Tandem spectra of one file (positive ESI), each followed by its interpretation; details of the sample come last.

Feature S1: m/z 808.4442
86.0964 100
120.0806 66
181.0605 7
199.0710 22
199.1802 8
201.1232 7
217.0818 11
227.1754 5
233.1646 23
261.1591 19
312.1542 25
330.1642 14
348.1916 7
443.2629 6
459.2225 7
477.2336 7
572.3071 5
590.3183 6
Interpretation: Ion C38H62N7O12+, likely [M+H]+ of C38H61N7O12; structure open. Estimated probability 0.88. Retention 224 s.
Annotated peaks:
  312.1542 = C14H22N3O5+
  261.1591 = C15H21N2O2+
  233.1646 = C14H21N2O+
  227.1754 = C12H23N2O2+
  217.0818 = C8H13N2O5+
  201.1232 = C9H17N2O3+
  199.1802 = C11H23N2O+
  199.0710 = C8H11N2O4+
  181.0605 = C8H9N2O3+
  120.0806 = C8H10N+
  86.0964 = C5H12N+

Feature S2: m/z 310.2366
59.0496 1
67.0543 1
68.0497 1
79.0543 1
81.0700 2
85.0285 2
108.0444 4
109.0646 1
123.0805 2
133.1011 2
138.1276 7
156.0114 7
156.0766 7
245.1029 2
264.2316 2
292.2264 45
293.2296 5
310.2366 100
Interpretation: The ion is C18H32NO3+. A better scan would help confirm this. Estimated probability 0.91. Retention 226 s.
Annotated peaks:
  310.2366 = C18H32NO3+ (precursor)
  292.2264 = C18H30NO2+
  138.1276 = C9H16N+
  108.0444 = C6H6NO+
  85.0285 = C4H5O2+
  81.0700 = C6H9+

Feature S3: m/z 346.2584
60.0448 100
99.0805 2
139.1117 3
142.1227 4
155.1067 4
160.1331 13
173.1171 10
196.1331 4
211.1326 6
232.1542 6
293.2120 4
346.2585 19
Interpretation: Tentative composition C18H36NO5+. A better scan would help confirm this. Estimated probability 0.75. Retention 226 s.
Annotated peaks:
  346.2585 = C18H36NO5+ (precursor)
  232.1542 = C11H22NO4+
  173.1171 = C9H17O3+
  160.1331 = C8H18NO2+
  155.1067 = C9H15O2+
  60.0448 = C2H6NO+

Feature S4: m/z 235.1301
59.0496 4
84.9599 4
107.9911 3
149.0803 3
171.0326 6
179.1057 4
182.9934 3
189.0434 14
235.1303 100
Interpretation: The ion is C12H20NaO3+. Another ion of the same compound would help confirm this. Retention 229 s.

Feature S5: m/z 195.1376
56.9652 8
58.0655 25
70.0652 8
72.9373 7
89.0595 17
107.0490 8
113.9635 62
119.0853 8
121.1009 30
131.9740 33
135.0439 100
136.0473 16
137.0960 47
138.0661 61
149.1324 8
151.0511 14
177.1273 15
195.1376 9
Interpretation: Ion C12H19O2+, likely [M+H]+ of C12H18O2; structure open. Retention 232 s.

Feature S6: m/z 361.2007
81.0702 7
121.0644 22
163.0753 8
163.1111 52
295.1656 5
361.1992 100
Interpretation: [M+H]+ of C21H28O5; best candidate, uncertain: Cortisone, CC12CCC(=O)C=C1CCC1C2C(=O)CC2(C)C1CCC2(O)C(=O)CO. Estimated probability 0.64. Retention 234 s.
Possible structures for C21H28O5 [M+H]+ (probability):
  Cortisone, CC12CCC(=O)C=C1CCC1C2C(=O)CC2(C)C1CCC2(O)C(=O)CO 0.64
  C=CC=CCC1C(=O)CC(OC(=O)C2C(C=C(C)C(=O)O)C2(C)C)C1C (in silico) 0.03
  other 0.33
Annotated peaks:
  361.1992 = C21H29O5+ (precursor)
  163.1111 = C11H15O+
  163.0753 = C10H11O2+
  121.0644 = C8H9O+
  81.0702 = C6H9+

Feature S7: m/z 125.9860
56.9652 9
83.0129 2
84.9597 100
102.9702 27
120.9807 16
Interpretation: Likely calcium adduct ion: CaC3H4NO2+. Estimated probability 0.65. Retention 234 s.

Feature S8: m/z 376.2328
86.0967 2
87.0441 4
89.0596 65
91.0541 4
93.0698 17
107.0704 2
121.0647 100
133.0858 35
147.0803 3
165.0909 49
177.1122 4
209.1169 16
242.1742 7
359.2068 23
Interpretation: [M+NH4]+ of C18H30O7, probably OCCOCCOCCOCCOCCOCCOc1ccccc1. Likely class: Phenol ethers. Estimated probability 0.78. Retention 234 s.
Possible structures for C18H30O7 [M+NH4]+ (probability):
  OCCOCCOCCOCCOCCOCCOc1ccccc1 0.78
  other 0.22
Annotated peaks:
  359.2068 = C18H31O7+
  242.1742 = C13H24NO3+
  177.1122 = C8H17O4+
  165.0909 = C10H13O2+
  133.0858 = C6H13O3+
  121.0647 = C8H9O+
  93.0698 = C7H9+
  89.0596 = C4H9O2+

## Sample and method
Organism: Homo sapiens
Instrument: Q Exactive
Preparation in this study: Saliva dried, resuspended in 80% methanol-20% water, diluted 5x, injected in 50% MeOH; C18 reverse-phase UHPLC, Thermo Q Exactive, positive ESI, data-dependent MS/MS.
Run details: time: 10:00 h; material: saliva; extract: 80% methanol
Project: SEED - Saliva Dataset
